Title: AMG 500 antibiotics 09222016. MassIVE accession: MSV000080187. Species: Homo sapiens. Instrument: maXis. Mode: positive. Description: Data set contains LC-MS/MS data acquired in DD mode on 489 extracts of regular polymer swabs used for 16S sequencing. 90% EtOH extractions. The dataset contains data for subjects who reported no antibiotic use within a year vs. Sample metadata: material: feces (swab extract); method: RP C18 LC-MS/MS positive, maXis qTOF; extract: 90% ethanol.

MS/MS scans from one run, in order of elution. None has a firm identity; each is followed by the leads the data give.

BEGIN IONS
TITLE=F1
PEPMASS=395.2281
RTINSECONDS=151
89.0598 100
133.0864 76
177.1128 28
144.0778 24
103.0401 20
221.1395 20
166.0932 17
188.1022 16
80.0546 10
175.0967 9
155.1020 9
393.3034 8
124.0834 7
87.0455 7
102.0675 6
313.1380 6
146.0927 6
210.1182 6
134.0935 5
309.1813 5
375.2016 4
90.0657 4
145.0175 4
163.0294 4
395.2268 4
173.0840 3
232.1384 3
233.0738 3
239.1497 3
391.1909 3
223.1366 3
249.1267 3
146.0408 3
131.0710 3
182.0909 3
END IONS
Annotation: Ion formula probably C18H35O9+. A better scan would help confirm this.
Peak formulas, by exact mass: m/z 395.2268 precursor; m/z 221.1395 C10H21O5+; m/z 177.1128 C8H17O4+; m/z 175.0967 C8H15O4+; m/z 133.0864 C6H13O3+; m/z 103.0401 C4H7O3+; m/z 89.0598 C4H9O2+

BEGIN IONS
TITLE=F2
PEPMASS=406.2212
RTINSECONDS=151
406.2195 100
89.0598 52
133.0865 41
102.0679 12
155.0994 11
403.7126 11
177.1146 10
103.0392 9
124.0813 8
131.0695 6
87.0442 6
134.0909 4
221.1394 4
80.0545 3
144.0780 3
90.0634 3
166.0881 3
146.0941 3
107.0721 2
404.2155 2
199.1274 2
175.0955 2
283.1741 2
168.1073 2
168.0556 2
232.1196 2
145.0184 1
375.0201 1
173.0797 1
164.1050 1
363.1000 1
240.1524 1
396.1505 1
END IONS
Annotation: Ion formula probably C20H33NNaO6+. Another ion of the same compound would help confirm this.
Peak formulas, by exact mass: m/z 221.1394 C10H21O5+; m/z 177.1146 C11H15NO+•; m/z 146.0941 C8H13NNa+; m/z 144.0780 C8H11NNa+; m/z 133.0865 C6H13O3+; m/z 131.0695 C6H11O3+; m/z 103.0392 C4H7O3+; m/z 89.0598 C4H9O2+; m/z 87.0442 C4H7O2+

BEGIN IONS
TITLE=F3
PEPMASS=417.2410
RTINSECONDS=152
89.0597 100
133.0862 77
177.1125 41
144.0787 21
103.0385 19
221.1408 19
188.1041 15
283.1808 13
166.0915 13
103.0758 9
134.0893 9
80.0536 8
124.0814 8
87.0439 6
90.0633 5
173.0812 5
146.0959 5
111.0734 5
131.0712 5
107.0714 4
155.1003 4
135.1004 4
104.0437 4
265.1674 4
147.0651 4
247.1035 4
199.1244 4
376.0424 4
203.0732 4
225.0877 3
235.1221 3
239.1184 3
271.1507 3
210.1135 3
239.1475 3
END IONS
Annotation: Probably not a sample metabolite as such: magnesium adduct ion, MgC13H37N4O9+.

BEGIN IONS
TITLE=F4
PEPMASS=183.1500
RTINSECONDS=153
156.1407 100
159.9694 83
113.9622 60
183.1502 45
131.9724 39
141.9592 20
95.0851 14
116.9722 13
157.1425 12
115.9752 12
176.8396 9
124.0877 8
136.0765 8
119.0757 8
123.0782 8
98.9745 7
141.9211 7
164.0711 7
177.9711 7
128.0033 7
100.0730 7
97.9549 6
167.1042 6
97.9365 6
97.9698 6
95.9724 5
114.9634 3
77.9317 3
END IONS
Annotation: Ion formula C10H19N2O+; adduct and structure open. A better scan would help confirm this. Some main peaks are unassigned, so the spectrum may be mixed.

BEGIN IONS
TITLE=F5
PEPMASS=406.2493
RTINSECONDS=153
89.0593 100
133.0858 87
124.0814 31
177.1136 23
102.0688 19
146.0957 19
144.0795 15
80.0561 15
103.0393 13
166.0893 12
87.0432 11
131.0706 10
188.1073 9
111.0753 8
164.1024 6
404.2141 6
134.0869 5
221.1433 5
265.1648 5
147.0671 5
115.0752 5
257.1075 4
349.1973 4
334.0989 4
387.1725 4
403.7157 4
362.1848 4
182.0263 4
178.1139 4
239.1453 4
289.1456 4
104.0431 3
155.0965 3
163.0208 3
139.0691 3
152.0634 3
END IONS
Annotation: Fragments with one fitting formula: 103.0393 C4H7O3+, 89.0593 C4H9O2+. Possible markers: 89.0593 (polyethylene glycol unit).

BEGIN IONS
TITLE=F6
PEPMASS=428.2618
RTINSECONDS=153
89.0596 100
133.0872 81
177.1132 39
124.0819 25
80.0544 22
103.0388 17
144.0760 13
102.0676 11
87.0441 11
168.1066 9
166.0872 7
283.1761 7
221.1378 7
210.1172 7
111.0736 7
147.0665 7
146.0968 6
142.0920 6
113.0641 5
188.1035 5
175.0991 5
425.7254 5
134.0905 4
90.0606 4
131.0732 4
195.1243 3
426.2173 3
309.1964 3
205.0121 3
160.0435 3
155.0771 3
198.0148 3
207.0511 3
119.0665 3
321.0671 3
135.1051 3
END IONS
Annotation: Fragments with one fitting formula: 146.0968 C10H12N+, 133.0872 C6H13O3+, 103.0388 C4H7O3+, 89.0596 C4H9O2+, 87.0441 C4H7O2+. Possible markers: 133.0872 (polyethylene glycol unit), 89.0596 (polyethylene glycol unit).

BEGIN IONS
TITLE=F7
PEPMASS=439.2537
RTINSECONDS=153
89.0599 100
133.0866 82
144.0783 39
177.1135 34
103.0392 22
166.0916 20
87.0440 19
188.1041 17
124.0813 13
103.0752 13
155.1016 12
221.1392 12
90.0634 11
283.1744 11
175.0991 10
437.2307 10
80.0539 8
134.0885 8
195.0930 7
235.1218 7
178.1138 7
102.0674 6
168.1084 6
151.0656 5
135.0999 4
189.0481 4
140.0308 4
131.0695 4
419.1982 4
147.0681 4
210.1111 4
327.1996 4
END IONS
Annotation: Fragments with one fitting formula: 133.0866 C6H13O3+, 103.0392 C4H7O3+, 89.0599 C4H9O2+, 87.0440 C4H7O2+. Possible markers: 133.0866 (polyethylene glycol unit), 89.0599 (polyethylene glycol unit).

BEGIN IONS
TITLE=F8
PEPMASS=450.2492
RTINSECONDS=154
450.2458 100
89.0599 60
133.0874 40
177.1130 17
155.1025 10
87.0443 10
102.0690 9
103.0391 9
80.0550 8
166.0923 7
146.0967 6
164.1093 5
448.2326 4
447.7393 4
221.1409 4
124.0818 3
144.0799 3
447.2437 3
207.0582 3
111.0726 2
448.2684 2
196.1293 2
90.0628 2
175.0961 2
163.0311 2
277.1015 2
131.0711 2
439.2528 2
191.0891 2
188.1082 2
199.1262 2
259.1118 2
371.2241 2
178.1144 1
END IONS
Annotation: Fragments with one fitting formula: 146.0967 C10H12N+, 103.0391 C4H7O3+, 89.0599 C4H9O2+, 87.0443 C4H7O2+. Possible markers: 89.0599 (polyethylene glycol unit).

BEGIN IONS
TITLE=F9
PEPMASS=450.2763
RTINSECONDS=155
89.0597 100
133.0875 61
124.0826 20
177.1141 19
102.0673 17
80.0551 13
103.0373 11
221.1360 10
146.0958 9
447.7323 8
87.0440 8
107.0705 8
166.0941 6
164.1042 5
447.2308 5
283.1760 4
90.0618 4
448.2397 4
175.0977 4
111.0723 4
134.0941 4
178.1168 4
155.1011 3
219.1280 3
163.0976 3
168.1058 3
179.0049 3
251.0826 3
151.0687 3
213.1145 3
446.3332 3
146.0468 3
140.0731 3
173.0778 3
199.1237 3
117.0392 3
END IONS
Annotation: Fragments with one fitting formula: 107.0705 C4H11O3+, 89.0597 C4H9O2+, 87.0440 C4H7O2+. Possible markers: 89.0597 (polyethylene glycol unit).

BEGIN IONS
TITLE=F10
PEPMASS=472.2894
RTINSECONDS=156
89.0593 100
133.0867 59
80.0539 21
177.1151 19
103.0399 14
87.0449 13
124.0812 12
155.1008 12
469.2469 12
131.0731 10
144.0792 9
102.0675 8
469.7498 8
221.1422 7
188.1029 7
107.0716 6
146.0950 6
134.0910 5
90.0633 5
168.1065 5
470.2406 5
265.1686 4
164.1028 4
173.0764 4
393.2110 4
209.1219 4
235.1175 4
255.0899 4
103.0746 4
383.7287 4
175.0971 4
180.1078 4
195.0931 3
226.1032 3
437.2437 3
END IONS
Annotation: Fragments with one fitting formula: 133.0867 C6H13O3+, 103.0399 C4H7O3+, 89.0593 C4H9O2+, 87.0449 C4H7O2+. Possible markers: 133.0867 (polyethylene glycol unit), 89.0593 (polyethylene glycol unit).

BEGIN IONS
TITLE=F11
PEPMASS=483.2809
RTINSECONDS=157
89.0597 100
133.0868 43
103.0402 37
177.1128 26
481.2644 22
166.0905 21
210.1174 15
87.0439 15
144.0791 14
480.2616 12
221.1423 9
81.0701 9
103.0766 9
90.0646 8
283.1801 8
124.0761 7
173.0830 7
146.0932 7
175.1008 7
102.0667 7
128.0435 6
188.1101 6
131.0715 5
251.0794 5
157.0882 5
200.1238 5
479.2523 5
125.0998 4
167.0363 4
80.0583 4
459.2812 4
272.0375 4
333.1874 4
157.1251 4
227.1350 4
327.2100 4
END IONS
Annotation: Fragments with one fitting formula: 133.0868 C6H13O3+, 131.0715 C6H11O3+, 103.0766 C5H11O2+, 103.0402 C4H7O3+, 89.0597 C4H9O2+, 87.0439 C4H7O2+, 81.0701 C6H9+. Possible markers: 133.0868 (polyethylene glycol unit), 89.0597 (polyethylene glycol unit).

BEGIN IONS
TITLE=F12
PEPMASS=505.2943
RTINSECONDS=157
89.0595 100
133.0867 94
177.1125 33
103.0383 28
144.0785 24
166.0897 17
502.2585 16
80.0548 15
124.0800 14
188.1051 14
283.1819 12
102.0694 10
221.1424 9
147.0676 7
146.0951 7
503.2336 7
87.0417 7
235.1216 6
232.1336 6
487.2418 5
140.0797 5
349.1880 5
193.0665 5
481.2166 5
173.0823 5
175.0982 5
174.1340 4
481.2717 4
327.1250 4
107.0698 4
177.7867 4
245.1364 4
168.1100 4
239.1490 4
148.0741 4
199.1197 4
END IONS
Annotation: Fragments with one fitting formula: 133.0867 C6H13O3+, 103.0383 C4H7O3+, 89.0595 C4H9O2+. Possible markers: 133.0867 (polyethylene glycol unit), 89.0595 (polyethylene glycol unit).

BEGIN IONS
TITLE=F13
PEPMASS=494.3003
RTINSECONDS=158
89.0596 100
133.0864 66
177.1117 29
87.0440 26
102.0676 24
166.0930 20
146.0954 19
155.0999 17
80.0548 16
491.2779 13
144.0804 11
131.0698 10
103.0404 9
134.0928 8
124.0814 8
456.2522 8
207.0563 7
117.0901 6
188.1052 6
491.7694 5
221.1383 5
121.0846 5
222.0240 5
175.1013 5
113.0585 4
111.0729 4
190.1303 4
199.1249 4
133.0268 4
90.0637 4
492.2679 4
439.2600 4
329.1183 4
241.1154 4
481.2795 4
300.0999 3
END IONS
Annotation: Fragments with one fitting formula: 144.0804 C10H10N+, 89.0596 C4H9O2+, 87.0440 C4H7O2+. Possible markers: 89.0596 (polyethylene glycol unit).

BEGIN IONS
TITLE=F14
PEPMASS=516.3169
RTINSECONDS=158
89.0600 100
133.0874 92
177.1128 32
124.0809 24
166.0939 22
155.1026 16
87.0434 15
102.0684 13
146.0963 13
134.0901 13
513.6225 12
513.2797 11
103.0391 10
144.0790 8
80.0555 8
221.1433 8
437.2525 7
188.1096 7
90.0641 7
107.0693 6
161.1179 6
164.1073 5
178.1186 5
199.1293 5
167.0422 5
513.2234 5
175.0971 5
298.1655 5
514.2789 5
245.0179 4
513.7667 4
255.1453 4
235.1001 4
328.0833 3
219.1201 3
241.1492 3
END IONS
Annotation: Fragments with one fitting formula: 161.1179 C8H17O3+, 146.0963 C10H12N+, 103.0391 C4H7O3+, 89.0600 C4H9O2+, 87.0434 C4H7O2+. Possible markers: 89.0600 (polyethylene glycol unit).

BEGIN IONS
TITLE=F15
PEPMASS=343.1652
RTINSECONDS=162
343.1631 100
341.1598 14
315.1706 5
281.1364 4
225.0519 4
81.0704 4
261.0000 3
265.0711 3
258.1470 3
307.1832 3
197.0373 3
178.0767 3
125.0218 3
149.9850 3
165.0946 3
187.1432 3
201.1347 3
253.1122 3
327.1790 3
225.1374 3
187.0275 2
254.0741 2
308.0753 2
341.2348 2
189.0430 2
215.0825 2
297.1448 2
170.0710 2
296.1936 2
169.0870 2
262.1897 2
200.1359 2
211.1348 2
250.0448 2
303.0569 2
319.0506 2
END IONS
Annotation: Ion formula probably C17H24N2NaO4+. Another ion of the same compound would help confirm this.

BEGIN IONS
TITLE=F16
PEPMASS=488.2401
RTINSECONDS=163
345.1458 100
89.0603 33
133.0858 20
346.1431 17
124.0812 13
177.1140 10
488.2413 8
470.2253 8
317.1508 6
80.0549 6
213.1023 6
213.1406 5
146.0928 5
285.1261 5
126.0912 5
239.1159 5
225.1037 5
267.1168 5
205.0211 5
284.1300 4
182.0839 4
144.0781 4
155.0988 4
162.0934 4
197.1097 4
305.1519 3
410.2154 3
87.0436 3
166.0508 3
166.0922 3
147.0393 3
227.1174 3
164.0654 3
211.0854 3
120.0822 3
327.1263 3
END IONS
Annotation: Ion formula C25H34N3O7+; adduct and structure open. A better scan would help confirm this.
Peak formulas, by exact mass: m/z 488.2413 precursor; m/z 346.1431 C22H20NO3+; m/z 345.1458 C18H21N2O5+; m/z 317.1508 C17H21N2O4+; m/z 284.1300 C17H18NO3+; m/z 267.1168 C21H15+; m/z 225.1037 C14H13N2O+; m/z 213.1023 C13H13N2O+; m/z 146.0928 C5H12N3O2+; m/z 126.0912 C7H12NO+
